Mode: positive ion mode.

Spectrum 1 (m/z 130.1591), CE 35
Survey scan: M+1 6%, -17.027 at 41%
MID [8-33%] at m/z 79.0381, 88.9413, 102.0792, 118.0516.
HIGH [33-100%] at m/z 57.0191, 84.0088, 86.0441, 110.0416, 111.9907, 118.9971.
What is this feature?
Ion formula probably C8H20N+. Much of the strong signal is not assigned to this ion. RT 935 s.

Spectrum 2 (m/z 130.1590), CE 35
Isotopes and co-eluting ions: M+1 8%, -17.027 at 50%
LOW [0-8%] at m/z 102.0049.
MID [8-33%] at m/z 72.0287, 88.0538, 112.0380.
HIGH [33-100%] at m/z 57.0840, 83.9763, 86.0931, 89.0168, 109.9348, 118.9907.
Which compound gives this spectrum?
Ion formula probably C8H20N+. Much of the strong signal is not assigned to this ion. RT 940 s.

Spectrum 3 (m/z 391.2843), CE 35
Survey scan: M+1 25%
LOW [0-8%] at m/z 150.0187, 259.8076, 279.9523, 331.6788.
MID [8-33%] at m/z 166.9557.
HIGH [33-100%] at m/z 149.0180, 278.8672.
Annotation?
Ion formula probably C24H39O4+. Much of the strong signal is not assigned to this ion. RT 941 s.

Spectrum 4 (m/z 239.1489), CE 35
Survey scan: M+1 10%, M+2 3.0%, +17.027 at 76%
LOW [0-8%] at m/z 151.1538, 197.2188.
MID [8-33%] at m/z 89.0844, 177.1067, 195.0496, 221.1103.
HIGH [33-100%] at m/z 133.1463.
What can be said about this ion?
Composition C10H23O6+; not identified further. A better scan would help confirm this. Much of the strong signal is not assigned to this ion. RT 994 s.

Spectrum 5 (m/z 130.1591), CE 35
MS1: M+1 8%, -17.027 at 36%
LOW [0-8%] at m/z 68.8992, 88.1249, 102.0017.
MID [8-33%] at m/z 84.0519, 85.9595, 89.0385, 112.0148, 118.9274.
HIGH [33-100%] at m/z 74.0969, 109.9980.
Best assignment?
Composition C8H20N+; not identified further. Much of the strong signal is not assigned to this ion. RT 1015 s.

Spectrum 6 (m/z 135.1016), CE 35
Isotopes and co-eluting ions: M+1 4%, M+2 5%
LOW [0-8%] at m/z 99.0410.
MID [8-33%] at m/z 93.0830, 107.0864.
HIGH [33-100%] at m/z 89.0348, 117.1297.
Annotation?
Ion formula probably C6H15O3+. Much of the strong signal is not assigned to this ion. RT 1049 s.

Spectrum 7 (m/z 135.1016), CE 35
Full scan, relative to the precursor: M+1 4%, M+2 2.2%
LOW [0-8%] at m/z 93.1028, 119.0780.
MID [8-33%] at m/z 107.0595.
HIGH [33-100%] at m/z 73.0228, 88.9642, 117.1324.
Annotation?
Ion formula probably C6H15O3+. Much of the strong signal is not assigned to this ion. RT 1052 s.

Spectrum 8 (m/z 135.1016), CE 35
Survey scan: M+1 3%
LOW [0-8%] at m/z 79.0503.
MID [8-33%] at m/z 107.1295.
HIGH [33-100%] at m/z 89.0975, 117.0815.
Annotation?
Ion formula probably C6H15O3+. RT 1054 s.
Annotated peaks: m/z 89.0975 C5H13O+ (loss of CH2O2)
Candidates for C6H14O3 [M+H]+, with the chance of each: 0.49 Diglyme, COCCOCCOC | 0.51 not listed

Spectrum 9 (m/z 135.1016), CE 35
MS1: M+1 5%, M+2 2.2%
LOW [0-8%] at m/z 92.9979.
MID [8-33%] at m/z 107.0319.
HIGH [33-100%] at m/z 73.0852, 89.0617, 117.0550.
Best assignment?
Ion formula probably C6H15O3+. Much of the strong signal is not assigned to this ion. RT 1057 s.

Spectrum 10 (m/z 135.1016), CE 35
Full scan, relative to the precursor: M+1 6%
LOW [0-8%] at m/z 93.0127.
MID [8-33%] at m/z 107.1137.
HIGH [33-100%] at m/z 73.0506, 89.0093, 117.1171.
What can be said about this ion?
Ion formula probably C6H15O3+. Much of the strong signal is not assigned to this ion. RT 1059 s.

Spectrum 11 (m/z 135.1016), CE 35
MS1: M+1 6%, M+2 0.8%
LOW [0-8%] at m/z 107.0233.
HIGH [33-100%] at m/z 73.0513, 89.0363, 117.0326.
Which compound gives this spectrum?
Ion formula probably C6H15O3+. Much of the strong signal is not assigned to this ion. RT 1061 s.

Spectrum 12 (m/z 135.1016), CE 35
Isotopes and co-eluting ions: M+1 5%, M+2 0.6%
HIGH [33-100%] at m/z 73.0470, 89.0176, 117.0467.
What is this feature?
Ion formula probably C6H15O3+. A better scan would help confirm this. Much of the strong signal is not assigned to this ion. RT 1066 s.

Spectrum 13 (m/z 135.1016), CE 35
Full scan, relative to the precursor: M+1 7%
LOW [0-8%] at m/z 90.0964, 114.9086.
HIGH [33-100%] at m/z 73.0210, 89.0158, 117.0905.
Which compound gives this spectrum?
Ion formula probably C6H15O3+. Much of the strong signal is not assigned to this ion. RT 1068 s.

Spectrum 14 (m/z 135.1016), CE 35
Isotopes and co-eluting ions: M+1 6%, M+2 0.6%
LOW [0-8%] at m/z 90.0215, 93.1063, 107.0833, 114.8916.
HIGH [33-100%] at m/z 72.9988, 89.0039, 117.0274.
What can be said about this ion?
Ion formula probably C6H15O3+. Much of the strong signal is not assigned to this ion. RT 1071 s.

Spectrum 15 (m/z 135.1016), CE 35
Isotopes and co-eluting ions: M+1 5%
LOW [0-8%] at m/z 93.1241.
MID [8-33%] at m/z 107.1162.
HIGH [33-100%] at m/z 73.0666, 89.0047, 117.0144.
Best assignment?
Composition C6H15O3+; not identified further. A better scan would help confirm this. Much of the strong signal is not assigned to this ion. RT 1074 s.

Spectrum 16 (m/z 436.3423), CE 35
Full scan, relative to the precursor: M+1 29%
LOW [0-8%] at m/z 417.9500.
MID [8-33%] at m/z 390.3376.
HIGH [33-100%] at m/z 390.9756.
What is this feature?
Ion formula probably C26H46NO4+. Much of the strong signal is not assigned to this ion. RT 1077 s.

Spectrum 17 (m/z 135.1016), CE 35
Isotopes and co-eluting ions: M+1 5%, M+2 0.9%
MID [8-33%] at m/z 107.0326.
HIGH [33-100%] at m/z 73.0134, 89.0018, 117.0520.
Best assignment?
Composition C6H15O3+; not identified further. A better scan would help confirm this. Much of the strong signal is not assigned to this ion. RT 1077 s.

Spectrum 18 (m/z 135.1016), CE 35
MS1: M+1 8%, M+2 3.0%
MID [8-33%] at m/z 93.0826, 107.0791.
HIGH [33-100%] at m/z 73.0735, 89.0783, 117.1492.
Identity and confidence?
Composition C6H15O3+; not identified further. A better scan would help confirm this. Much of the strong signal is not assigned to this ion. RT 1079 s.

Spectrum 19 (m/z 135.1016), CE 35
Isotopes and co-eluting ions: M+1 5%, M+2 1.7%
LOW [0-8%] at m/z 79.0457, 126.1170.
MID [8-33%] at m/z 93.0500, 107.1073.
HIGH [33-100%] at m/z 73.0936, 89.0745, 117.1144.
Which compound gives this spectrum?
Composition C6H15O3+; not identified further. A better scan would help confirm this. Much of the strong signal is not assigned to this ion. RT 1082 s.

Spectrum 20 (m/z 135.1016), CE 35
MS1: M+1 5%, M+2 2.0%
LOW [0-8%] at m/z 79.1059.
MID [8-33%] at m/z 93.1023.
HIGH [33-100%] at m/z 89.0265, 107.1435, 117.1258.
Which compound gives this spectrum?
Ion formula probably C6H15O3+. Much of the strong signal is not assigned to this ion. RT 1086 s.

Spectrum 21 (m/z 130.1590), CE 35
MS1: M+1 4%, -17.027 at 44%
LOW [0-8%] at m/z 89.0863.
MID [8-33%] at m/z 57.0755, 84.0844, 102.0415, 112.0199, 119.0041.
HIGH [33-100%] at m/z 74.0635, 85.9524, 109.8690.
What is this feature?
Ion formula probably C8H20N+. Much of the strong signal is not assigned to this ion. RT 1121 s.

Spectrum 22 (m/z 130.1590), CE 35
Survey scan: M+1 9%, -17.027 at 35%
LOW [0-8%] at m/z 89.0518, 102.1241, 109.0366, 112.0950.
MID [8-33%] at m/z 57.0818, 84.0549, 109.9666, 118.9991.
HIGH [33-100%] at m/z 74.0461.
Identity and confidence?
Ion formula probably C8H20N+. Much of the strong signal is not assigned to this ion. RT 1124 s.

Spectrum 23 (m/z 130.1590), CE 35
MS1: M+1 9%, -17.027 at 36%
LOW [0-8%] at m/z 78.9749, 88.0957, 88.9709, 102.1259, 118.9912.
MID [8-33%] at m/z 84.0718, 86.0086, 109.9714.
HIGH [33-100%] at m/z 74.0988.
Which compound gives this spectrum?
Ion formula probably C8H20N+. Much of the strong signal is not assigned to this ion. RT 1143 s.

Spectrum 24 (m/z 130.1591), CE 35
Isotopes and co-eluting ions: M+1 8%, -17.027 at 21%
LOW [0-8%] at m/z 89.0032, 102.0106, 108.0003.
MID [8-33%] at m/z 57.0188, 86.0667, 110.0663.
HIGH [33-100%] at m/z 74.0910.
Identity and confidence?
Ion formula probably C8H20N+. Much of the strong signal is not assigned to this ion. RT 1153 s.

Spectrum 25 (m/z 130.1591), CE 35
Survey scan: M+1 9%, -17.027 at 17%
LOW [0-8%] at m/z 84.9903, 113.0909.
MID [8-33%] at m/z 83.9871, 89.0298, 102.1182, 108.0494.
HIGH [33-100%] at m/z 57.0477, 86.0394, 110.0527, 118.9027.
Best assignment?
Ion formula probably C8H20N+. Much of the strong signal is not assigned to this ion. RT 1157 s.

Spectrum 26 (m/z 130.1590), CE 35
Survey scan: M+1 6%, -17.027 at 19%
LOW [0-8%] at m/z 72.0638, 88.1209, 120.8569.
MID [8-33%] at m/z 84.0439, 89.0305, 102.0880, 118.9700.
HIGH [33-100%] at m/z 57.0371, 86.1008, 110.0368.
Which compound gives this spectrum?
Ion formula probably C8H20N+. Much of the strong signal is not assigned to this ion. RT 1160 s.

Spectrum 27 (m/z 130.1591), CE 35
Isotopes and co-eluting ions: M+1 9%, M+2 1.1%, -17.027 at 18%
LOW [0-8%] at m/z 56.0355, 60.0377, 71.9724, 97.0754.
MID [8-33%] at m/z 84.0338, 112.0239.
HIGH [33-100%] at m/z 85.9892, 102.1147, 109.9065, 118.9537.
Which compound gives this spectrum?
Ion formula probably C8H20N+. Much of the strong signal is not assigned to this ion. RT 1162 s.

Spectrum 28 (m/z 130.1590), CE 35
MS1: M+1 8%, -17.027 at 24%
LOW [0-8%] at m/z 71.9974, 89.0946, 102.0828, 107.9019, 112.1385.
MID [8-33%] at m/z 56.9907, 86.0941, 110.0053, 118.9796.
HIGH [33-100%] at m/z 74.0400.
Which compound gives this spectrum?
Ion formula probably C8H20N+. Much of the strong signal is not assigned to this ion. RT 1165 s.

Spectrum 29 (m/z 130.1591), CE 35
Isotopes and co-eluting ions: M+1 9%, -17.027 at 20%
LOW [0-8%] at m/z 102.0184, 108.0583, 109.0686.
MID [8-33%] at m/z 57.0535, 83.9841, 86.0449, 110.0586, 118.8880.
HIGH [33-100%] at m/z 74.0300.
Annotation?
Ion formula probably C8H20N+. Much of the strong signal is not assigned to this ion. RT 1168 s.

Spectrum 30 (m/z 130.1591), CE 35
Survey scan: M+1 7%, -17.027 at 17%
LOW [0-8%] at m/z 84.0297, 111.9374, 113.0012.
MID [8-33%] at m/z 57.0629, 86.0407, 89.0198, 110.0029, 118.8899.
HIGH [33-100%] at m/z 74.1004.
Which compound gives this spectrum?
Ion formula probably C8H20N+. Much of the strong signal is not assigned to this ion. RT 1170 s.

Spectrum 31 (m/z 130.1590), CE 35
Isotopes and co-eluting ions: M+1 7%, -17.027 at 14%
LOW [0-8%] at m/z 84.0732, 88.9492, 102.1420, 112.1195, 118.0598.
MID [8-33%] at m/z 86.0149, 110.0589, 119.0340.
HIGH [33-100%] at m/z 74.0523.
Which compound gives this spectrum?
Ion formula probably C8H20N+. Much of the strong signal is not assigned to this ion. RT 1173 s.

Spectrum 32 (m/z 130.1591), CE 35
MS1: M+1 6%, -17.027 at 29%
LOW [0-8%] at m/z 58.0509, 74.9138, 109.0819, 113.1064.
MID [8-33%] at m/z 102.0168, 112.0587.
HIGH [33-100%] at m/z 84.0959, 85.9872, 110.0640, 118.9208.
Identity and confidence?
Ion formula probably C8H20N+. Much of the strong signal is not assigned to this ion. RT 1175 s.

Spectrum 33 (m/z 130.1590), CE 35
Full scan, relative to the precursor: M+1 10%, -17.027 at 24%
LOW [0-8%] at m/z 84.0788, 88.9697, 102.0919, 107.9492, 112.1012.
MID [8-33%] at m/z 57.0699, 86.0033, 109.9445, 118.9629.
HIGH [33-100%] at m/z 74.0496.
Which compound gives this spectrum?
Ion formula probably C8H20N+. Much of the strong signal is not assigned to this ion. RT 1178 s.

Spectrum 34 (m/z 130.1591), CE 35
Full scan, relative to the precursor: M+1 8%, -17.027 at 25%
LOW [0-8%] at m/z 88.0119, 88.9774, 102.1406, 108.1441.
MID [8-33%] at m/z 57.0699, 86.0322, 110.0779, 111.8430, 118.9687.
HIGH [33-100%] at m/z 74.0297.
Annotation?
Ion formula probably C8H20N+. A better scan would help confirm this. Much of the strong signal is not assigned to this ion. RT 1181 s.

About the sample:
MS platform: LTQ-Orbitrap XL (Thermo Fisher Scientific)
Run details: blank or medium control
Title: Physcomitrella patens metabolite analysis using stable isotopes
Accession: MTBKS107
